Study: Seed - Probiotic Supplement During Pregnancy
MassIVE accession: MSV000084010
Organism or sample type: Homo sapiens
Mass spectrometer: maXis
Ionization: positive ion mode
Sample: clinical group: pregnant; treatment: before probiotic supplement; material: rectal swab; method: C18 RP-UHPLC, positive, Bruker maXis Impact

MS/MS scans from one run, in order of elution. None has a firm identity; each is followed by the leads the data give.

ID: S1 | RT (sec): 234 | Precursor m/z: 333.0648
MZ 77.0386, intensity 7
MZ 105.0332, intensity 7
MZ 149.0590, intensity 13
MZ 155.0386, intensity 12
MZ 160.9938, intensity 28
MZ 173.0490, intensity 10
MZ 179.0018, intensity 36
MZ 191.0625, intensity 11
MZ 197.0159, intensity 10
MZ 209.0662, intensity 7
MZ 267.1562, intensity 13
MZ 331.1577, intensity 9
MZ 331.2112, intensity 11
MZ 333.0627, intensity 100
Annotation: Likely Sulfadimethoxine, COc1cc(NS(=O)(=O)c2ccc(N)cc2)nc(OC)n1 (C12H14N4O4S, [M+Na]+). Class: Benzene and substituted derivatives. This ion alone may not settle the call. Estimated probability 0.74.
Peak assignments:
77.0386 = C6H5+ phenyl
105.0332 = C7H5O+
149.0590 = C9H9O2+
155.0386 = C5H7N4S+
173.0490 = C5H9N4OS+
333.0627 = C12H14N4NaO4S+ precursor

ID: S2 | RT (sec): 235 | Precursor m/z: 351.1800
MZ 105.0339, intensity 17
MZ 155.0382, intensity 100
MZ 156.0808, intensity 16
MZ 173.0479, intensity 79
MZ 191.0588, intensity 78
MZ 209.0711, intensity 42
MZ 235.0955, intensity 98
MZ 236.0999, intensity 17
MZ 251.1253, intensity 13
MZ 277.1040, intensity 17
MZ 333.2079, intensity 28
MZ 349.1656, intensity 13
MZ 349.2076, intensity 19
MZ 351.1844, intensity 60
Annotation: Tentative composition C17H28NaO6+. This scan alone may not settle the call.

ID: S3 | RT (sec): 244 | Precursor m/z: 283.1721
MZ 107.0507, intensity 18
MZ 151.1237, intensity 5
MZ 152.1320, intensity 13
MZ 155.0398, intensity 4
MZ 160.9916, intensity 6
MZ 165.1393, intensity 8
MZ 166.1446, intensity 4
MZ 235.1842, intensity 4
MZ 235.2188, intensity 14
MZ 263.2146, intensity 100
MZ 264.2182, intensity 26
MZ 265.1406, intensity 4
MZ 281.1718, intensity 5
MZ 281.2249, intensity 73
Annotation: Tentative composition C19H23O2+. This scan alone may not settle the call. Much of the strong signal is not assigned to this ion.

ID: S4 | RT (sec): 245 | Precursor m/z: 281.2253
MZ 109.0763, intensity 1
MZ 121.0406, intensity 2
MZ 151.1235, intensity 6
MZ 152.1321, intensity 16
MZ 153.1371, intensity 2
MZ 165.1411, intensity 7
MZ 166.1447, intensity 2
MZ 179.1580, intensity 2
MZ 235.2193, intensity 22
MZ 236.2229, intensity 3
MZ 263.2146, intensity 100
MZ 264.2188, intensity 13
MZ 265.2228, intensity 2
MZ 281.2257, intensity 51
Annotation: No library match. No formula scored well. Precursor loses H2O to 263.2146, CH2O2 to 235.2193. Small ions: 151.1235 C9H15N2+.

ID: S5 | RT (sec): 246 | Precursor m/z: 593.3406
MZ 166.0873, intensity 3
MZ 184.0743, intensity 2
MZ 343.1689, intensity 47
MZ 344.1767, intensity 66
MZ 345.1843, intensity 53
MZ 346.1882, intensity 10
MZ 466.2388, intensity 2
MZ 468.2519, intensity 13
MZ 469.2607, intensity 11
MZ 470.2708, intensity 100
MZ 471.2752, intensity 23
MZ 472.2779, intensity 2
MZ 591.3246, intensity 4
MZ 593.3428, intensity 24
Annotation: C33H45N4O6+; most likely C33H44N4O6 as [M+H]+. No structure assigned. Class: Tetrapyrroles and derivatives. This scan alone may not settle the call. Estimated probability 0.76.
Chance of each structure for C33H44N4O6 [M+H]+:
CCC1=C(C)C(=O)NC1CC1=NC(=Cc2[nH]c(CC3NC(=O)C(CC)C3C)c(C)c2CCC(=O)O)C(CCC(=O)O)=C1C (in silico): 0.10
CCC=C(C)C(Cc1[nH]c(C=C2N=C(CC3NC(=O)C(C)=C3CC)C(C)=C2CCC(=O)O)c(CCC(=O)O)c1C)NC=O: 0.03
none of these: 0.87
Peak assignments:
343.1689 = C24H23O2+
345.1843 = C24H25O2+
469.2607 = C28H37O6+
470.2708 = C31H36NO3+

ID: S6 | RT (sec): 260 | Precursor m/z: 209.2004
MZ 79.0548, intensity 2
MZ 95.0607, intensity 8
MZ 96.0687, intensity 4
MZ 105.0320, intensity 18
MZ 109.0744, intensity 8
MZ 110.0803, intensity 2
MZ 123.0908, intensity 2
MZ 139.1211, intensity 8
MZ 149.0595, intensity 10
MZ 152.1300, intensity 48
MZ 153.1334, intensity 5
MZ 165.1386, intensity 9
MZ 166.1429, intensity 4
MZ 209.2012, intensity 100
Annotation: C13H25N2+; most likely C13H24N2 as [M+H]+. No structure assigned. Class: Azoles. This scan alone may not settle the call. Estimated probability 0.83.
Chance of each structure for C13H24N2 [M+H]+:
2,5-dipentyl-1H-imidazole, CCCCCc1cnc(CCCCC)[nH]1: 0.19
3,5-dipentyl-1H-pyrazole, CCCCCc1cc(CCCCC)[nH]n1: 0.07
4,5-dipentyl-1H-imidazole, CCCCCc1nc[nH]c1CCCCC: 0.06
none of these: 0.68
Peak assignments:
79.0548 = C6H7+
95.0607 = C5H7N2+
109.0744 = C6H9N2+
123.0908 = C7H11N2+
139.1211 = C8H15N2+
165.1386 = C10H17N2+
209.2012 = C13H25N2+ precursor

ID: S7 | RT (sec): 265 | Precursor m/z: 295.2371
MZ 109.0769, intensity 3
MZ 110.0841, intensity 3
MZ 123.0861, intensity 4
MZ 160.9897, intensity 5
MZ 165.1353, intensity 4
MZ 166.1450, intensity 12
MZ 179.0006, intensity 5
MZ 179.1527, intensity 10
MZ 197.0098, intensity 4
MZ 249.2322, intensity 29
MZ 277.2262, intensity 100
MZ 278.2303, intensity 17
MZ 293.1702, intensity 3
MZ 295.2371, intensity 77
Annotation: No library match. Formula candidates: C17H31N2O2+ 0.90. If right, neutral C17H30N2O2, [M+H]+. If C17H31N2O2+: assigned ions: 277.2262 C17H29N2O+, 249.2322 C16H29N2+, 179.1527 C11H19N2+. Precursor loses H2O to 277.2262, CH2O2 to 249.2322.

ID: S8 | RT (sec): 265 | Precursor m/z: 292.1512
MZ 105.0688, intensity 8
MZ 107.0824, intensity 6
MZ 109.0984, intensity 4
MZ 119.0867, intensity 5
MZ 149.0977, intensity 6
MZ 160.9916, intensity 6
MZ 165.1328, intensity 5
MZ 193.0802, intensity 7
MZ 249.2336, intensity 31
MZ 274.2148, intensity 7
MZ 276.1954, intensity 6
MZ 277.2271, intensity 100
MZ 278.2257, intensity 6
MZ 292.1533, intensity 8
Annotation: Composition C14H23NNaO4+; not identified further. This ion alone may not settle the call. Much of the strong signal is not assigned to this ion.

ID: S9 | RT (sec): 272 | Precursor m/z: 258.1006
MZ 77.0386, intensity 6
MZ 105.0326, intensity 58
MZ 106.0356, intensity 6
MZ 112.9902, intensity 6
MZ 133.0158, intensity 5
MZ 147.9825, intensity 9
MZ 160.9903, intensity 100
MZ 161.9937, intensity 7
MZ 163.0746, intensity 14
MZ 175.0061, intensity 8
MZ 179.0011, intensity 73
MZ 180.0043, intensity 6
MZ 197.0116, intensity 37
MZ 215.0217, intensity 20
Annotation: Reads as metal adduct ion. Estimated probability 0.55.

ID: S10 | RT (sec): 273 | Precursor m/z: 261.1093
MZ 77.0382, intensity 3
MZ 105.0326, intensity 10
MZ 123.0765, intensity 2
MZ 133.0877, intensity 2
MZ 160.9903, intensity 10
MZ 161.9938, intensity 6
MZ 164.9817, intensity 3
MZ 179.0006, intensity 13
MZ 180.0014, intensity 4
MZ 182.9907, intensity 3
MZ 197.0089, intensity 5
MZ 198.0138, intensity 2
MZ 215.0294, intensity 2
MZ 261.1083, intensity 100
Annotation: Composition C13H18NaO4+; not identified further. This ion alone may not settle the call.

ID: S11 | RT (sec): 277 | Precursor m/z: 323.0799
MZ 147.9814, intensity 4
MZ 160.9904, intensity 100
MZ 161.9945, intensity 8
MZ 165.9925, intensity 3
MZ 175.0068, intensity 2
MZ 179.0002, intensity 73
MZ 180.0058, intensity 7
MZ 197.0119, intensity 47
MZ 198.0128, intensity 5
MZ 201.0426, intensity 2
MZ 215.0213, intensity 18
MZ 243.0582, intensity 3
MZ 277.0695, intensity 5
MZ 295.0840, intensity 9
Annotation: Reads as metal adduct ion. Estimated probability 0.71.

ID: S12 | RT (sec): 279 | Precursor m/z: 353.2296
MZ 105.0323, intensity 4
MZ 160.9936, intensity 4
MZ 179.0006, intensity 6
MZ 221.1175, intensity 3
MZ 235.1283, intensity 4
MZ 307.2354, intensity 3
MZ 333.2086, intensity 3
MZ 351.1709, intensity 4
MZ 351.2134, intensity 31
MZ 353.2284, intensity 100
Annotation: Tentative composition C18H34NaO5+. This scan alone may not settle the call.

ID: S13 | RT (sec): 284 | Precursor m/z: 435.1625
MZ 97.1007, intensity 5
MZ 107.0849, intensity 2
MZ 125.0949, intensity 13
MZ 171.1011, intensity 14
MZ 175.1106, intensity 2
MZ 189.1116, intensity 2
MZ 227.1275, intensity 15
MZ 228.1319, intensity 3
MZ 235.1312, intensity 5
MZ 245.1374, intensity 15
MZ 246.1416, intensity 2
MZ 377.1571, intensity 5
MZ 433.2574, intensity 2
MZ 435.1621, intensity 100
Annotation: Tentative composition C20H28NaO9+. This scan alone may not settle the call. Estimated probability 0.72.
Peak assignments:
97.1007 = C7H13+
107.0849 = C8H11+
171.1011 = C9H15O3+
189.1116 = C9H17O4+
227.1275 = C12H19O4+
435.1621 = C20H28NaO9+ precursor

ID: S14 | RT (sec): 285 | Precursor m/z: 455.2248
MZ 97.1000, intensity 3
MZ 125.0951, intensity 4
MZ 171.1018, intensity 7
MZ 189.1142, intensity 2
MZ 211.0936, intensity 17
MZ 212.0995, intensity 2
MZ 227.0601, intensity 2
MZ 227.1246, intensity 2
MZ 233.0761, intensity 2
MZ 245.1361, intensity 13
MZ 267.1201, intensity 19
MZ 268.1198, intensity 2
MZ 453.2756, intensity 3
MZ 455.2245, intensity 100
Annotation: Tentative composition C21H36NaO9+.
Peak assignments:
97.1000 = C7H13+
125.0951 = C8H13O+
171.1018 = C9H15O3+
233.0761 = C11H14NaO4+
455.2245 = C21H36NaO9+ precursor

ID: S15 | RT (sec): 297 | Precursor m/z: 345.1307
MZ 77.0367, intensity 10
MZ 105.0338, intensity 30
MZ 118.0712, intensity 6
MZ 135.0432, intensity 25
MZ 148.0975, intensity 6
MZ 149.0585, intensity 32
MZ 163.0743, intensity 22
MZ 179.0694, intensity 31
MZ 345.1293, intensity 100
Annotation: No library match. Formula candidates: C14H21N2O8+ 0.43.

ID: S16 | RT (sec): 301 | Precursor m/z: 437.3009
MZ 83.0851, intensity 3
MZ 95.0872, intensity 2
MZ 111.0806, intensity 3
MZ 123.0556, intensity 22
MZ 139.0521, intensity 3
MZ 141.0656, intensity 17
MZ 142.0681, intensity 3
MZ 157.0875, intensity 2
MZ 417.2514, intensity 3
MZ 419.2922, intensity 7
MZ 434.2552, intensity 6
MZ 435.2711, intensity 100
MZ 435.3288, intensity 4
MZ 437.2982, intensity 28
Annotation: Tentative composition C24H41N2O5+. This scan alone may not settle the call. Much of the strong signal is not assigned to this ion.

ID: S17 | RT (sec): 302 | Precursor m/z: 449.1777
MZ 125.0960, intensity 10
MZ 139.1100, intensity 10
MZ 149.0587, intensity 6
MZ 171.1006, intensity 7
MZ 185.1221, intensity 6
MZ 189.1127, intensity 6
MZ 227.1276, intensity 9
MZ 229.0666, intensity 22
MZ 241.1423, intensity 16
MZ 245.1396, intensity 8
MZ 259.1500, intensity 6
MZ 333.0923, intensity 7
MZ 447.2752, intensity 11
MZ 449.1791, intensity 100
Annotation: Tentative composition C21H30NaO9+. This scan alone may not settle the call. Estimated probability 0.71.
Peak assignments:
125.0960 = C8H13O+
149.0587 = C9H9O2+
171.1006 = C9H15O3+
189.1127 = C9H17O4+
227.1276 = C12H19O4+
229.0666 = C8H14NaO6+
245.1396 = C12H21O5+
333.0923 = C15H18NaO7+
449.1791 = C21H30NaO9+ precursor

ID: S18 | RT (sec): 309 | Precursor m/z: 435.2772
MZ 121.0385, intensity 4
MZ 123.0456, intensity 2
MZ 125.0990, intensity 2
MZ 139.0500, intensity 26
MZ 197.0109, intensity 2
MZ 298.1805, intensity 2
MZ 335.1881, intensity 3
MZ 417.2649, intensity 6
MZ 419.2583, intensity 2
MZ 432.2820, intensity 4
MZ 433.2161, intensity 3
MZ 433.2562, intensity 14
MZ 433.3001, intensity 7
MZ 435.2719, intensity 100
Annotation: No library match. Formula candidates: C25H40ClN2O2+ 0.23. Precursor loses H2O to 417.2649.

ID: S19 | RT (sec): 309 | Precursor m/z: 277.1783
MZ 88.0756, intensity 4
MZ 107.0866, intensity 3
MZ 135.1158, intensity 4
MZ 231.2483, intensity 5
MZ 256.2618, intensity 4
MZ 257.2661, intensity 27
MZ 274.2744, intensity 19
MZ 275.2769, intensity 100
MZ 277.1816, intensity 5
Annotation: Tentative composition C15H26NaO3+. This scan alone may not settle the call. Much of the strong signal is not assigned to this ion.

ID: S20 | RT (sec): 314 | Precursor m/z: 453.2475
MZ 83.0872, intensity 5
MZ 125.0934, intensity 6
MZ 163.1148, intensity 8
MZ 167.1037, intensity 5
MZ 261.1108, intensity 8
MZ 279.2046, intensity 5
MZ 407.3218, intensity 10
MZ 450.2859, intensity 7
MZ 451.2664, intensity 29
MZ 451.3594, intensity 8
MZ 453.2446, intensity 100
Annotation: Tentative composition C23H34N4NaO4+. This ion alone may not settle the call.

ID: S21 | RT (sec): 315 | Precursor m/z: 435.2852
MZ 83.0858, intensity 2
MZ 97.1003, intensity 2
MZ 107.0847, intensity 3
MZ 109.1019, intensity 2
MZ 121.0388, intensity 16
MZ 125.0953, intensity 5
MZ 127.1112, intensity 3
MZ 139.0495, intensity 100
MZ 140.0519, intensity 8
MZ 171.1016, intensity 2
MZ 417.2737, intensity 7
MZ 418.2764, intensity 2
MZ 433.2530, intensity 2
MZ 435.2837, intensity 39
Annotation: C24H39N2O5+; most likely C24H38N2O5 as [M+H]+. No structure assigned. Estimated probability 0.83.
Chance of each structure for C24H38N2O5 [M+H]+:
O=C(O)CCCCCCCCCCCCCCCCC(=O)Nc1ncccc1C(=O)O (in silico): 0.11
none of these: 0.89
Peak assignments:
121.0388 = C6H5N2O+
125.0953 = C8H13O+
139.0495 = C6H7N2O2+
417.2737 = C24H37N2O4+
435.2837 = C24H39N2O5+ precursor

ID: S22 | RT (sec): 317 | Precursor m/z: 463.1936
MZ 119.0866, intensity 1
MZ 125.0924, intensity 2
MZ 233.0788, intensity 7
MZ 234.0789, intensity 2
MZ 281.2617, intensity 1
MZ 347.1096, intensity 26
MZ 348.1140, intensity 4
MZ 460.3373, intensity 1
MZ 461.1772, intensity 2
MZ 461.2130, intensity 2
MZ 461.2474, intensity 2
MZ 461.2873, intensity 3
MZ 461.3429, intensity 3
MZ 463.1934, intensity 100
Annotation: C22H32NaO9+; most likely C22H32O9 as [M+Na]+. No structure assigned. Estimated probability 0.84.
Peak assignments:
119.0866 = C9H11+
125.0924 = C6H14NaO+
347.1096 = C16H20NaO7+
463.1934 = C22H32NaO9+ precursor

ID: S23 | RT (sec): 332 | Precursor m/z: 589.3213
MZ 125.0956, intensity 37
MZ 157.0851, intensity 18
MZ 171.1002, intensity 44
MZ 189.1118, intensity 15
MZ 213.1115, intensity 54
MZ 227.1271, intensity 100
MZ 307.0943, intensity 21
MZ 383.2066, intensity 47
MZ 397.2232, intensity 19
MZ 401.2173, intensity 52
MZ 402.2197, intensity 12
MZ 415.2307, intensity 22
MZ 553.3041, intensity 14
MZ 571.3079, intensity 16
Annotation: Tentative composition C29H49O12+.
Peak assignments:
125.0956 = C8H13O+
157.0851 = C8H13O3+
171.1002 = C9H15O3+
189.1118 = C9H17O4+
213.1115 = C11H17O4+
227.1271 = C12H19O4+
307.0943 = C19H15O4+
383.2066 = C20H31O7+
397.2232 = C21H33O7+
401.2173 = C20H33O8+
415.2307 = C21H35O8+
553.3041 = C29H45O10+
571.3079 = C29H47O11+

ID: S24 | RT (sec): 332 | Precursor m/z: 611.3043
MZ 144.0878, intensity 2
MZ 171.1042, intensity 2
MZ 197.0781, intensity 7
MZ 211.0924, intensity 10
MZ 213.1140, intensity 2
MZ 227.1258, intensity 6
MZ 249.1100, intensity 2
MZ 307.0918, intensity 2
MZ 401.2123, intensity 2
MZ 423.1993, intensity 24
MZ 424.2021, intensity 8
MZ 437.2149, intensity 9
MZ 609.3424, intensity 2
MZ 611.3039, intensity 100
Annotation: Tentative composition C29H48NaO12+.
Peak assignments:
211.0924 = C9H16NaO4+
611.3039 = C29H48NaO12+ precursor

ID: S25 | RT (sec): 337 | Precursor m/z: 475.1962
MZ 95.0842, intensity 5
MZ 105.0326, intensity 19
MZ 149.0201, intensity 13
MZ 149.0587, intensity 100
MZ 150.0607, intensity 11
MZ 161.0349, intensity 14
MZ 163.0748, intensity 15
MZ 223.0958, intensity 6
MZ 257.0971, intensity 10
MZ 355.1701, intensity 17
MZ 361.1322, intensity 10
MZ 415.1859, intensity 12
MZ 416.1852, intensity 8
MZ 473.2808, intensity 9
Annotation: C25H31O9+; most likely C25H30O9 as [M+H]+. No structure assigned. Class: Benzene and substituted derivatives. This ion alone may not settle the call. Estimated probability 0.86.
Peak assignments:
95.0842 = C7H11+
105.0326 = C7H5O+
149.0587 = C9H9O2+
163.0748 = C10H11O2+
223.0958 = C12H15O4+
257.0971 = C19H13O+
355.1701 = C18H27O7+

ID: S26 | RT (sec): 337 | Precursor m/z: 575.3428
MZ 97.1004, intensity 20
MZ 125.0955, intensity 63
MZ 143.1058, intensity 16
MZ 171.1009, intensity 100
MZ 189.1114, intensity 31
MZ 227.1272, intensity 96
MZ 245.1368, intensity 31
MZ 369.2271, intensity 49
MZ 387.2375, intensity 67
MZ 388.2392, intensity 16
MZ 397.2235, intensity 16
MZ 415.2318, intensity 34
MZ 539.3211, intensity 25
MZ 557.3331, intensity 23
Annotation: Tentative composition C29H51O11+.
Peak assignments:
97.1004 = C7H13+
125.0955 = C8H13O+
143.1058 = C8H15O2+
171.1009 = C9H15O3+
189.1114 = C9H17O4+
227.1272 = C12H19O4+
245.1368 = C12H21O5+
369.2271 = C20H33O6+
387.2375 = C20H35O7+
397.2235 = C21H33O7+
415.2318 = C21H35O8+
539.3211 = C29H47O9+
557.3331 = C29H49O10+

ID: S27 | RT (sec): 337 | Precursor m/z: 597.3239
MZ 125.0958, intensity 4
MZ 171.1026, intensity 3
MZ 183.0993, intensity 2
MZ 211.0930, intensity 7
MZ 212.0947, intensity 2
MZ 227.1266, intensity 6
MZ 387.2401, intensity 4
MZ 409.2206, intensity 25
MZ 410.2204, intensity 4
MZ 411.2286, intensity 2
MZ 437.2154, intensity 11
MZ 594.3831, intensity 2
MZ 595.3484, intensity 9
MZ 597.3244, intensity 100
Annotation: Tentative composition C29H50NaO11+.
Peak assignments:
125.0958 = C8H13O+
171.1026 = C9H15O3+
387.2401 = C20H35O7+
411.2286 = C20H36NaO7+
437.2154 = C21H34NaO8+
597.3244 = C29H50NaO11+ precursor

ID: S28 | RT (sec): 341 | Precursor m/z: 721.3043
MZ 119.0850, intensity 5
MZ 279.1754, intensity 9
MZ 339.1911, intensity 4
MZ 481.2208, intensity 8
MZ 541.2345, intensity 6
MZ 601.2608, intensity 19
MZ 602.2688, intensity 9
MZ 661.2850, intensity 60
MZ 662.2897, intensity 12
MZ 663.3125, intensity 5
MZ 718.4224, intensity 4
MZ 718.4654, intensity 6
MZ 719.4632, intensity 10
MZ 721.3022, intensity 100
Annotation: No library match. No formula scored well. Precursor loses C2H4O2 to 661.2850, C6H12O6 to 541.2345.

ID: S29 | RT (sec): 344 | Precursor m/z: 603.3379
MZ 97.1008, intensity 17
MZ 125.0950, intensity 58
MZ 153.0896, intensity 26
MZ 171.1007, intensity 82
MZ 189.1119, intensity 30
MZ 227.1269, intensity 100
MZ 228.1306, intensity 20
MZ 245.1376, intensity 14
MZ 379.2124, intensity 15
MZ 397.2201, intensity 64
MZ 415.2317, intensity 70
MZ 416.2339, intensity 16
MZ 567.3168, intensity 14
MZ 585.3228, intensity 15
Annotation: Tentative composition C30H51O12+.
Peak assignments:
97.1008 = C7H13+
125.0950 = C8H13O+
153.0896 = C9H13O2+
171.1007 = C9H15O3+
189.1119 = C9H17O4+
227.1269 = C12H19O4+
245.1376 = C12H21O5+
379.2124 = C21H31O6+
397.2201 = C21H33O7+
415.2317 = C21H35O8+
567.3168 = C30H47O10+
585.3228 = C30H49O11+
